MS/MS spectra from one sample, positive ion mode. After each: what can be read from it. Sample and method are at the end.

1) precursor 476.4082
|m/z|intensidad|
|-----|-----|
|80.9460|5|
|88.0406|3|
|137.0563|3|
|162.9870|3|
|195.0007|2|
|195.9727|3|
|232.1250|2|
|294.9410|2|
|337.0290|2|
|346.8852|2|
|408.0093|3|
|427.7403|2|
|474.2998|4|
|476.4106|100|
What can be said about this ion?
Ion formula probably C28H55NNaO3+. This ion alone may not settle the call. Retention time: 494 s.

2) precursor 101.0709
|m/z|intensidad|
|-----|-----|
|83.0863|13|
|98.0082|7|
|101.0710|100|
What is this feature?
Ion formula probably C4H9N2O+. A better scan would help confirm this. Retention time: 488 s.

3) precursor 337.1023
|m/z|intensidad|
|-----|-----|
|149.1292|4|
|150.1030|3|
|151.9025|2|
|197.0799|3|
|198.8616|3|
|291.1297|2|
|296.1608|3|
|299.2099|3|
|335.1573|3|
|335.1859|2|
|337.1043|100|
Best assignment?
Ion formula probably C18H18NaO5+. A better scan would help confirm this. Retention time: 484 s.

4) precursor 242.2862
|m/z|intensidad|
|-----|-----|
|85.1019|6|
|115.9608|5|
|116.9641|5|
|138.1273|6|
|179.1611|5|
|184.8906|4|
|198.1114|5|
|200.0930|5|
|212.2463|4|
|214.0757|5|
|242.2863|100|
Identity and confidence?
Ion formula probably C16H36N+. A better scan would help confirm this. Retention time: 507 s.

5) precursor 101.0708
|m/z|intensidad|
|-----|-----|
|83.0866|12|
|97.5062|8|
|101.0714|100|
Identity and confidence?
Ion formula probably C4H9N2O+. A better scan would help confirm this. Retention time: 508 s.

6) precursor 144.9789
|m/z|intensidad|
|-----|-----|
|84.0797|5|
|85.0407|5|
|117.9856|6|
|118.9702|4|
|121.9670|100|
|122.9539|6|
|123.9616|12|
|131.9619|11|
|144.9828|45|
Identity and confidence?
Likely inorganic or metal-containing ion. A better scan would help confirm this. Retention time: 506 s.

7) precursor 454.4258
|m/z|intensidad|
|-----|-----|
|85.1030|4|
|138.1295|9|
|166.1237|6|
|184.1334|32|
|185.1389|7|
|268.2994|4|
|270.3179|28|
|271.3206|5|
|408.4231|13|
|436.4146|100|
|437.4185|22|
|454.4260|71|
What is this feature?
Tentatively 10-(octadecylamino)-10-oxodecanoic acid, CCCCCCCCCCCCCCCCCCNC(=O)CCCCCCCCC(=O)O or a related isomer (C28H55NO3, [M+H]+). Likely class: Fatty Acyls. Retention time: 494 s.
Fragment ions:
166.1237 C10H16NO+
184.1334 C10H18NO2+
268.2994 C18H38N+
408.4231 C27H54NO+
436.4146 C28H54NO2+
454.4260 precursor
Possible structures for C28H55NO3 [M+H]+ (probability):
10-(octadecylamino)-10-oxodecanoic acid, CCCCCCCCCCCCCCCCCCNC(=O)CCCCCCCCC(=O)O 0.67
none of these 0.33

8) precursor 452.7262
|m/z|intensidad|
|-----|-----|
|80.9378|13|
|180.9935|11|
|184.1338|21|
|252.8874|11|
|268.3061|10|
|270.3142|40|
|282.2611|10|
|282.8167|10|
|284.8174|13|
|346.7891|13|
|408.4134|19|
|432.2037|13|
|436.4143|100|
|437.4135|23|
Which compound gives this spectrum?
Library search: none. No confident formula. Retention time: 500 s.

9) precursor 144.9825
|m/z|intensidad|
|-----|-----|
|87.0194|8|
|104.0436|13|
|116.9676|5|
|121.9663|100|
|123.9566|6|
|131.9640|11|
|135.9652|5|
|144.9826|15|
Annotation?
Ion formula probably C5H2N2NaS+. A better scan would help confirm this. Much of the strong signal is not assigned to this ion. Retention time: 499 s.

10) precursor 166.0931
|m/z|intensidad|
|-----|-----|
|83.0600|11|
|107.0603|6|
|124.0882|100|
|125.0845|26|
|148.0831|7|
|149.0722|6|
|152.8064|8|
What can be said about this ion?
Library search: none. No confident formula. Retention time: 508 s.

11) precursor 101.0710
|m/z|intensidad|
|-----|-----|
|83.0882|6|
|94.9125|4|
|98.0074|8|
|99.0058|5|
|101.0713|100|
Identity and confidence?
Ion formula probably C4H9N2O+. A better scan would help confirm this. Retention time: 518 s.

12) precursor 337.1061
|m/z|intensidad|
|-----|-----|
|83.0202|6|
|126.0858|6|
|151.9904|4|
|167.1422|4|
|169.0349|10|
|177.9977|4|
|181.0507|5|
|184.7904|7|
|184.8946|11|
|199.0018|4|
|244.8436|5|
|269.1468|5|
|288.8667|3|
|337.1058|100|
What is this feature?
Ion formula probably C18H18NaO5+. A better scan would help confirm this. Retention time: 511 s.

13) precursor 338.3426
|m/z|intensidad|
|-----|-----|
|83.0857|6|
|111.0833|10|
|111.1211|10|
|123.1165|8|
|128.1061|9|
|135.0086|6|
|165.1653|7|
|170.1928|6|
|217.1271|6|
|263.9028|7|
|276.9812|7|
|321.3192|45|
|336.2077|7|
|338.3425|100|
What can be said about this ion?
Ion formula probably C22H44NO+. Retention time: 497 s.

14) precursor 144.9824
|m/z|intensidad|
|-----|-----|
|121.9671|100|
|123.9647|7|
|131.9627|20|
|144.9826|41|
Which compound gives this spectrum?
Likely inorganic or metal-containing ion. Retention time: 521 s.

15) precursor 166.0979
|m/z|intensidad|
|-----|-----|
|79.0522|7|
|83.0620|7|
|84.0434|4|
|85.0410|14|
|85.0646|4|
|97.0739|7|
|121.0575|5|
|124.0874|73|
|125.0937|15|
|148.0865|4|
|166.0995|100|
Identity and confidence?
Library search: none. Tentative formulas, best first: C8H12N3O+ (score 0.82, explains 58%). If right, neutral C8H11N3O, [M+H]+. Under C8H12N3O+: fragment formulas: 148.0865 C8H10N3+, 124.0874 C6H10N3+, 85.0646 C5H9O+, 84.0434 C4H6NO+. Precursor loses C2H2O to 124.0874. Retention time: 508 s.

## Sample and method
Mass spectrometer: impact
Study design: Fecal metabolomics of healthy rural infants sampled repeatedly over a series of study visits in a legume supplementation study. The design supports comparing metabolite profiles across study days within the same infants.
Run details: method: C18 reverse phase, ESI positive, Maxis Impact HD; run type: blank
Data set: Malawi Legume Study
